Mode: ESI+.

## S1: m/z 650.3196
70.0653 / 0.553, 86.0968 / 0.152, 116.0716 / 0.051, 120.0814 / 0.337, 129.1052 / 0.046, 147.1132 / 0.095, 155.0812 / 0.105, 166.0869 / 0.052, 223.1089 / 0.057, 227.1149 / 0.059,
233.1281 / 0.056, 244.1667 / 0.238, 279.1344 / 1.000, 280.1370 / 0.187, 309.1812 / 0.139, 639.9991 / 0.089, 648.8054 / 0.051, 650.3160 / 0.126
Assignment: Best ion formula, uncertain: C34H44N5O8+. (p = 0.57). Eluted at 6.8 min.
Assigned peaks: m/z 70.0653 C4H8N+; m/z 86.0968 C5H12N+; m/z 116.0716 C5H10NO2+; m/z 120.0814 C8H10N+; m/z 147.1132 C6H15N2O2+; m/z 155.0812 C7H11N2O2+; m/z 166.0869 C9H12NO2+; m/z 223.1089 C11H15N2O3+; m/z 227.1149 C9H15N4O3+; m/z 233.1281 C13H17N2O2+; m/z 244.1667 C11H22N3O3+; m/z 279.1344 C14H19N2O4+; m/z 309.1812 C16H25N2O4+; m/z 650.3160 C34H44N5O8+ precursor

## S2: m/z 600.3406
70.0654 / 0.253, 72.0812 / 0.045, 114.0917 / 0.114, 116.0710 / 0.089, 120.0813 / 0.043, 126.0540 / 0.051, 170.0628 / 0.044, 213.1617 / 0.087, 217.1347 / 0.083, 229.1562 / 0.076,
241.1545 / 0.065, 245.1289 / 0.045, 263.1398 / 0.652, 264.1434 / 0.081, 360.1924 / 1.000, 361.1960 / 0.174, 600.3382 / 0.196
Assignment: Best ion formula, uncertain: C29H47N5NaO7+. Another ion of the same compound would help confirm this. (p = 0.56). Eluted at 6.9 min.
Assigned peaks: m/z 70.0654 C4H8N+; m/z 72.0812 C4H10N+; m/z 114.0917 C6H12NO+; m/z 116.0710 C5H10NO2+; m/z 120.0813 C8H10N+; m/z 217.1347 C13H17N2O+; m/z 229.1562 C14H22NaO+; m/z 241.1545 C12H21N2O3+; m/z 245.1289 C14H17N2O2+; m/z 263.1398 C14H19N2O3+; m/z 360.1924 C19H26N3O4+; m/z 600.3382 C29H47N5NaO7+ precursor

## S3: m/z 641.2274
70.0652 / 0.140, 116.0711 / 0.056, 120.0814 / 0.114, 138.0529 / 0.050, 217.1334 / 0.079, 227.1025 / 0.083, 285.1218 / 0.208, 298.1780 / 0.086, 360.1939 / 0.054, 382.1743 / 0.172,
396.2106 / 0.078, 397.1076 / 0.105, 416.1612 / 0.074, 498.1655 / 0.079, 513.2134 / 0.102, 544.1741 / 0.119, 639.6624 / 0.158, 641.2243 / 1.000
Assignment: Best ion formula, uncertain: C29H38N4NaO9S+. (p = 0.61). Eluted at 6.9 min.
Assigned peaks: m/z 70.0652 C4H8N+; m/z 116.0711 C5H10NO2+; m/z 120.0814 C8H10N+; m/z 138.0529 C5H9NNaO2+; m/z 217.1334 C13H17N2O+; m/z 227.1025 C10H15N2O4+; m/z 285.1218 C14H18N2NaO3+; m/z 298.1780 C17H25NNaO2+; m/z 382.1743 C19H25N3NaO4+; m/z 397.1076 C17H21N2O7S+; m/z 416.1612 C19H27N3NaO4S+; m/z 544.1741 C24H31N3NaO8S+ (loss of C5H7NO); m/z 641.2243 C29H38N4NaO9S+ precursor

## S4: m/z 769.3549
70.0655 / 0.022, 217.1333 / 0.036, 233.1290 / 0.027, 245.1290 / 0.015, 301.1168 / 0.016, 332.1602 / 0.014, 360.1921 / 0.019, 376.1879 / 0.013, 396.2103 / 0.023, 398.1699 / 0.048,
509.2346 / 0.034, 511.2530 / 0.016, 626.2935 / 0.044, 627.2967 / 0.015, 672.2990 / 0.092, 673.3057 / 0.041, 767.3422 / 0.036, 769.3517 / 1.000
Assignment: Ion C39H50N6NaO9+, likely [M+Na]+ of C39H50N6O9; structure open. Class: Polypeptides. Another ion of the same compound would help confirm this. (p = 0.92). Eluted at 7.0 min.
Assigned peaks: m/z 70.0655 C4H8N+; m/z 217.1333 C13H17N2O+; m/z 233.1290 C13H17N2O2+; m/z 245.1290 C14H17N2O2+; m/z 301.1168 C14H18N2NaO4+; m/z 360.1921 C19H26N3O4+; m/z 376.1879 C19H26N3O5+; m/z 398.1699 C19H25N3NaO5+; m/z 626.2935 C30H43N4NaO9+•; m/z 769.3517 C39H50N6NaO9+ precursor

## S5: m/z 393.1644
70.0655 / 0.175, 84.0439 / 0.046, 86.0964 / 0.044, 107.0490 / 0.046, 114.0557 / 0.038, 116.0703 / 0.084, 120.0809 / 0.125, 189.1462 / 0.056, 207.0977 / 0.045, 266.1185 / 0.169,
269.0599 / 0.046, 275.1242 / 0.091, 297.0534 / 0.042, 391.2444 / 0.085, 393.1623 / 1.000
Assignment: Fragments with one fitting formula: 120.0809 C8H10N+, 114.0557 C5H8NO2+, 107.0490 C7H7O+, 86.0964 C5H12N+, 70.0655 C4H8N+. Often a marker: 120.0809 (phenylalanine immonium), 86.0964 (leucine or isoleucine immonium), 70.0655 (proline immonium); isomers are possible. Tentative formulas, best first: C23H25N2O2S+ 0.17. Eluted at 7.0 min.

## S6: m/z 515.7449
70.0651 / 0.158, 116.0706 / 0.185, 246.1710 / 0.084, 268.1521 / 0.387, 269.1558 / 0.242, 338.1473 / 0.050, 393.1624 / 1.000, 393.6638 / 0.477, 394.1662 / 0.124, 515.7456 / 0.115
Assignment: Fragments with one fitting formula: 116.0706 C5H10NO2+, 70.0651 C4H8N+. Often a marker: 70.0651 (proline immonium); isomers are possible. Eluted at 7.0 min.

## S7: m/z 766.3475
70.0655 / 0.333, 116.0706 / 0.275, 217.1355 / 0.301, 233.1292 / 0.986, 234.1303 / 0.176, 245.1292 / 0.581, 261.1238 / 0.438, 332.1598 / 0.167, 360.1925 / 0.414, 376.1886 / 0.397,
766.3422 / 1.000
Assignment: Fragments with one fitting formula: 116.0706 C5H10NO2+, 70.0655 C4H8N+. Often a marker: 70.0655 (proline immonium); isomers are possible. Eluted at 7.0 min.

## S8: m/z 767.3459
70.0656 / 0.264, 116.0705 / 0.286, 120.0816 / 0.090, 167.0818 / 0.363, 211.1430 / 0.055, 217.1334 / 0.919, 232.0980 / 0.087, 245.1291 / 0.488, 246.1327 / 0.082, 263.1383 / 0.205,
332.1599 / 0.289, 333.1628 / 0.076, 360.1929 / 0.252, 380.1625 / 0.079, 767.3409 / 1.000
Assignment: Best ion formula, uncertain: C38H51N6O9S+. (p = 0.78). Eluted at 7.2 min.
Assigned peaks: m/z 70.0656 C4H8N+; m/z 116.0705 C5H10NO2+; m/z 120.0816 C8H10N+; m/z 167.0818 C8H11N2O2+; m/z 217.1334 C13H17N2O+; m/z 232.0980 C13H14NO3+; m/z 245.1291 C14H17N2O2+; m/z 263.1383 C12H17N5O2+•; m/z 767.3409 C38H51N6O9S+ precursor

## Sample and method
Organism or sample type: Burkholderia
Instrument: impact
Strain: Burkholderia multivorans CF-1
Extract: solid-phase extraction
Time: 24 h
Medium: LB
Project: Burkholderia trimethoprim LB
Tags: Burkholderia, Trimethoprim
